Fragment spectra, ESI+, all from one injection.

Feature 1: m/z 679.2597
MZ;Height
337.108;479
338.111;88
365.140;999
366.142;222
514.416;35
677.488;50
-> Ranked ion formulas (unconfirmed): C33H43O15+ 0.51. Top candidate: [M+H]+ of C33H42O15. Assuming C33H43O15+: peaks explained: 365.140 C22H21O5+, 337.108 C20H17O5+. Retention time: 489 s.

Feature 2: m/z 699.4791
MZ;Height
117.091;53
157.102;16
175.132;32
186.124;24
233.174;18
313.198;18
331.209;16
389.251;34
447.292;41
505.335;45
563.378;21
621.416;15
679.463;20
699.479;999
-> By mass alone: 157.102 C12H13+. Ranked ion formulas (unconfirmed): C35H72O11P+ 0.13. Retention time: 542 s.

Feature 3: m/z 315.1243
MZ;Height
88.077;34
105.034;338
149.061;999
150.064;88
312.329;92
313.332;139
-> Likely Diethylene glycol dibenzoate, O=C(OCCOCCOC(=O)c1ccccc1)c1ccccc1 or a close isomer (C18H18O5, [M+H]+). Estimated probability 0.88. Retention time: 533 s.
Peak formulas, by exact mass: m/z 105.034 C7H5O+; m/z 149.061 C9H9O2+ (loss of C9H10O3)
Structure candidates for C18H18O5 [M+H]+, most likely first: Diethylene glycol dibenzoate, O=C(OCCOCCOC(=O)c1ccccc1)c1ccccc1 (0.42); other (0.58)

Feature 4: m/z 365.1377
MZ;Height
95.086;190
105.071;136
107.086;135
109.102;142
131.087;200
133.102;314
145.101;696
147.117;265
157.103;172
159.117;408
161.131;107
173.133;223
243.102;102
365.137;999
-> Tentative composition C22H21O5+. Estimated probability 0.64. Retention time: 524 s.
Peak formulas, by exact mass: m/z 95.086 C7H11+; m/z 105.071 C8H9+; m/z 107.086 C8H11+; m/z 109.102 C8H13+; m/z 131.087 C10H11+; m/z 133.102 C10H13+; m/z 145.101 C11H13+; m/z 147.117 C11H15+; m/z 159.117 C12H15+; m/z 243.102 C15H15O3+ (loss of C7H6O2); m/z 365.137 precursor

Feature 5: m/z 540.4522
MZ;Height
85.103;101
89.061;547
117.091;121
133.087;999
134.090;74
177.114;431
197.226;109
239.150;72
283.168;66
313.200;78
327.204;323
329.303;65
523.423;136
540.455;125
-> Tentative composition C29H58N5O4+. The call may need more than this one scan. Estimated probability 0.55. Retention time: 479 s.
Peak formulas, by exact mass: m/z 117.091 C6H13O2+; m/z 197.226 C14H29+; m/z 239.150 C11H19N4O2+; m/z 283.168 C19H23O2+; m/z 327.204 C15H27N4O4+; m/z 329.303 C20H41O3+; m/z 523.423 C29H55N4O4+ (loss of NH3)

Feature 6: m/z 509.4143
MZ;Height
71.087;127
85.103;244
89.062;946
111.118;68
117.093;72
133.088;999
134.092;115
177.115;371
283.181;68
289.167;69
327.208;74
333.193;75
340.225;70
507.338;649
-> By mass alone: 111.118 C8H15+, 71.087 C5H11+. Retention time: 438 s.

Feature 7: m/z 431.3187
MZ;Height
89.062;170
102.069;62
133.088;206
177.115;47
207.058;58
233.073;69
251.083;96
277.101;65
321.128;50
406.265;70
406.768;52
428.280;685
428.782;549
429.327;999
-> Tentative composition C27H43O4+. The call may need more than this one scan. Much of the strong signal is not assigned to this ion. Retention time: 442 s.

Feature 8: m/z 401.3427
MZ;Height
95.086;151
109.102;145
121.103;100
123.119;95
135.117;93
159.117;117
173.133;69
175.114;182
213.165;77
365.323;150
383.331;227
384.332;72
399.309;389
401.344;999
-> Ion C27H45O2+, likely [M+H]+ of C27H44O2; structure open. Class: Steroids and steroid derivatives. A better scan would help confirm this. Estimated probability 0.80. Retention time: 536 s.
Peak formulas, by exact mass: m/z 95.086 C7H11+; m/z 109.102 C8H13+; m/z 135.117 C10H15+; m/z 159.117 C12H15+; m/z 173.133 C13H17+; m/z 365.323 C27H41+ (loss of 2 H2O); m/z 383.331 C27H43O+ (loss of H2O); m/z 401.344 precursor
Structure candidates for C27H44O2 [M+H]+, most likely first: 7-Oxocholesterol, CC(C)CCCC(C)C1CCC2C3C(=O)C=C4CC(O)CCC4(C)C3CCC12C (0.30); CC(C)CCCC(C)C1CC(O)C2C3CC=C4CC(=O)CCC4(C)C3CCC12C (0.07); CC(C)CCCC(C)C1CCC2C3C(=O)C=C4CCCC(O)C4(C)C3CCC12C (0.06); CC(C)CCCC(C)C1CCC2C3CC=C4CC(O)CC(=O)C4(C)C3CCC12C (0.04); CC(C)CCCC(C)C1CCC2C3C(C=O)=C4CC(O)CCC4(C)C3CCC12C (0.04); other (0.49)

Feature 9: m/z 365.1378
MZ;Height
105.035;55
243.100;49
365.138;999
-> Tentative composition C20H22NaO5+. A better scan would help confirm this. Retention time: 534 s.

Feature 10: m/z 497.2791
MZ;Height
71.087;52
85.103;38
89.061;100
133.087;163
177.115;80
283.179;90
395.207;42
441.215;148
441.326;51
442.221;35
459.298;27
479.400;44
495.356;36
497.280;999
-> Losses from the precursor: C4H8 to 441.215. Retention time: 464 s.

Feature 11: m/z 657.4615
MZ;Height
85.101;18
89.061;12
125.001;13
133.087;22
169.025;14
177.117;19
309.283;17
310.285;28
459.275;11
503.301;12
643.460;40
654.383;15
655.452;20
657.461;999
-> By mass alone: 89.061 C4H9O2+, 85.101 C6H13+. Retention time: 512 s.

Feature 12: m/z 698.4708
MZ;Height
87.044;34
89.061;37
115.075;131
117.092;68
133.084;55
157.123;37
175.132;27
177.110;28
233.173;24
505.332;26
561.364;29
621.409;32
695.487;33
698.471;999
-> Ion C38H69NO8P+, likely [M+H]+ of C38H68NO8P; structure open. A better scan would help confirm this. Estimated probability 0.75. Retention time: 549 s.
Peak formulas, by exact mass: m/z 87.044 C4H7O2+; m/z 115.075 C6H11O2+; m/z 117.092 C6H13O2+; m/z 157.123 C9H17O2+; m/z 175.132 C9H19O3+; m/z 233.173 C12H25O4+; m/z 698.471 precursor

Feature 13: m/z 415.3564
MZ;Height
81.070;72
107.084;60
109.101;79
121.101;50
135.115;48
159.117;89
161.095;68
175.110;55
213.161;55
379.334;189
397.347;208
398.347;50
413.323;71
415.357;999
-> Ion C28H47O2+, likely [M+H]+ of C28H46O2; structure open. Class: Steroids and steroid derivatives. Estimated probability 0.81. Retention time: 550 s.
Peak formulas, by exact mass: m/z 81.070 C6H9+; m/z 107.084 C8H11+; m/z 109.101 C8H13+; m/z 121.101 C9H13+; m/z 159.117 C12H15+; m/z 161.095 C11H13O+; m/z 175.110 C12H15O+; m/z 379.334 C28H43+ (loss of 2 H2O); m/z 397.347 C28H45O+ (loss of H2O); m/z 415.357 precursor
Structure candidates for C28H46O2 [M+H]+, most likely first: CC(C)C(C)CCC(C)C1CCC2C3C(C=O)=C4CC(O)CCC4(C)C3CCC12C (0.09); CCC(CCCC1CCC2C3C(=O)C=C4CC(O)CCC4(C)C3CCC12C)C(C)C (0.04); 7-Ketocampesterol, CC(C)C(C)CCC(C)C1CCC2C3C(=O)C=C4CC(O)CCC4(C)C3CCC12C (0.04); other (0.83)

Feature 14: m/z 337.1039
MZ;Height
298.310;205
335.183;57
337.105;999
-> Tentative composition C18H18NaO5+. A better scan would help confirm this. Retention time: 545 s.

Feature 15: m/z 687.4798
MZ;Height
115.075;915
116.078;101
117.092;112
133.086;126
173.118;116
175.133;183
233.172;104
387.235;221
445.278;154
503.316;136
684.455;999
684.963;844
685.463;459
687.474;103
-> Unknown. Retention time: 549 s.

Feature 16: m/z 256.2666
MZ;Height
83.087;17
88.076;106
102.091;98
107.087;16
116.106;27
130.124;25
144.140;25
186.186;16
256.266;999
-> By mass alone: 130.124 C7H16NO+. Retention time: 468 s.

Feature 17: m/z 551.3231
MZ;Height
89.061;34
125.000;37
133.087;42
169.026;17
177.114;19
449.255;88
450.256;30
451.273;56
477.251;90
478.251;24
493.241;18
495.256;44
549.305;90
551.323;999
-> Tentative composition C33H44FN2O4+. A better scan would help confirm this. Estimated probability 0.65. Retention time: 506 s.
Peak formulas, by exact mass: m/z 477.251 C29H34FN2O3+ (loss of C4H10O); m/z 551.323 precursor
Structure candidates for C33H43FN2O4 [M+H]+, most likely first: Cc1nc2c(cc(C3CCC(C)(C)CC3)n2C)c(-c2cc(F)c3c(c2C)CCCO3)c1C(OC(C)(C)C)C(=O)O (0.23); other (0.77)

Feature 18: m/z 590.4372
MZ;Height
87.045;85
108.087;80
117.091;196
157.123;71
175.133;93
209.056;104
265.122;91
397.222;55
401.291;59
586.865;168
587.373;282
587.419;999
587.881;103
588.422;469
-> By mass alone: 157.123 C9H17O2+, 87.045 C4H7O2+. Retention time: 503 s.

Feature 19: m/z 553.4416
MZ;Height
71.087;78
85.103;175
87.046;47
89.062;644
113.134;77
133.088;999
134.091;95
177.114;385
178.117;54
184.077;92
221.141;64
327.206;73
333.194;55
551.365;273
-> Tentative composition C28H61N2O8+. This ion alone may not settle the call. Estimated probability 0.75. Retention time: 438 s.
Peak formulas, by exact mass: m/z 113.134 C8H17+; m/z 184.077 C12H10NO+

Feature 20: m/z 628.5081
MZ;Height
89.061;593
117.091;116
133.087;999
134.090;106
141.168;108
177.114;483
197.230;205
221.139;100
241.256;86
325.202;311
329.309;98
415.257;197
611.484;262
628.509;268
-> Losses from the precursor: NH3 to 611.484. By mass alone: 89.061 C4H9O2+. Retention time: 471 s.

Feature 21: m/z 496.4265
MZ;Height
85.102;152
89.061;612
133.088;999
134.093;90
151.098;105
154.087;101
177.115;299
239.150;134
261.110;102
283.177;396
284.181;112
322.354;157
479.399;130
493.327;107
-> Losses from the precursor: NH3 to 479.399. By mass alone: 154.087 C8H12NO2+, 85.102 C6H13+. Retention time: 474 s.

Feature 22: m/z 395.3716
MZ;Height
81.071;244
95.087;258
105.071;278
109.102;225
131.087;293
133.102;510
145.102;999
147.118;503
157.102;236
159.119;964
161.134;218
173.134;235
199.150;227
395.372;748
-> By mass alone: 133.102 C10H13+, 109.102 C8H13+. Retention time: 467 s.

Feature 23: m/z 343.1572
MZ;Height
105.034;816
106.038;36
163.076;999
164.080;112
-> [M+H]+ of C20H22O5; best candidate, uncertain: Di(propylene glycol) dibenzoate, CC(COCC(C)OC(=O)c1ccccc1)OC(=O)c1ccccc1. Estimated probability 0.61. Retention time: 499 s.
Peak formulas, by exact mass: m/z 105.034 C7H5O+; m/z 163.076 C10H11O2+ (loss of C10H12O3)
Structure candidates for C20H22O5 [M+H]+, most likely first: Di(propylene glycol) dibenzoate, CC(COCC(C)OC(=O)c1ccccc1)OC(=O)c1ccccc1 (0.61); 2-(2-benzoyloxypropoxy)propyl benzoate, CC(COC(=O)c1ccccc1)OCC(C)OC(=O)c1ccccc1 (0.11); 3-(3-benzoyloxypropoxy)propyl benzoate, O=C(OCCCOCCCOC(=O)c1ccccc1)c1ccccc1 (0.10); 2-(1-benzoyloxypropan-2-yloxy)propyl benzoate, CC(COC(=O)c1ccccc1)OC(C)COC(=O)c1ccccc1 (0.09); other (0.09)

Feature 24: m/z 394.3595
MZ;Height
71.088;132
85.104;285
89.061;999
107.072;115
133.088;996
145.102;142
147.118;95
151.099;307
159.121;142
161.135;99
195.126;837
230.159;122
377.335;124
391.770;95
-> Losses from the precursor: NH3 to 377.335. Retention time: 455 s.

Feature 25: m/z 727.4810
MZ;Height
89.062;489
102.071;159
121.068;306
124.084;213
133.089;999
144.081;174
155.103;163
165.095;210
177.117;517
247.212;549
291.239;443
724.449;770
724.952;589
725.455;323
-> By mass alone: 144.081 C10H10N+. Retention time: 417 s.

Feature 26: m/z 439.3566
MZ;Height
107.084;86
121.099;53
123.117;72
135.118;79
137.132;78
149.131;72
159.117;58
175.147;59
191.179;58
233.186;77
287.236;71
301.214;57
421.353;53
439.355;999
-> Ion formula C30H47O2+; adduct and structure open. A better scan would help confirm this. Estimated probability 0.97. Retention time: 547 s.
Peak formulas, by exact mass: m/z 123.117 C9H15+; m/z 135.118 C10H15+; m/z 137.132 C10H17+; m/z 149.131 C11H17+; m/z 159.117 C12H15+; m/z 175.147 C13H19+; m/z 191.179 C14H23+; m/z 287.236 C20H31O+ (loss of C10H16O); m/z 301.214 C20H29O2+ (loss of C10H18); m/z 439.355 precursor

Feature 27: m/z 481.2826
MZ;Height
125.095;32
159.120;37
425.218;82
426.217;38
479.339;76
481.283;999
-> Tentative composition C32H37N2O2+. A better scan would help confirm this. Retention time: 495 s.

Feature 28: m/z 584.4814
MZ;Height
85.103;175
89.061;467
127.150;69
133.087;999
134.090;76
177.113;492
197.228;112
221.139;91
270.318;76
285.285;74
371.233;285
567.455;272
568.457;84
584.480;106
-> Losses from the precursor: NH3 to 567.455. By mass alone: 89.061 C4H9O2+. Retention time: 471 s.

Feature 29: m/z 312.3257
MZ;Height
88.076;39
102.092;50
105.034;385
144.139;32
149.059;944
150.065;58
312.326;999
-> Ion formula C20H42NO+; adduct and structure open. Retention time: 549 s.

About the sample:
Species: Homo sapiens
Instrument: maXis
Preparation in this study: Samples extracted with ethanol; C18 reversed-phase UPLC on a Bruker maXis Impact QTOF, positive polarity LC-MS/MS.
Clinical group: healthy late preterm infant
Material: feces
Method: C18 RP-UPLC maXis Impact positive mode
Keywords: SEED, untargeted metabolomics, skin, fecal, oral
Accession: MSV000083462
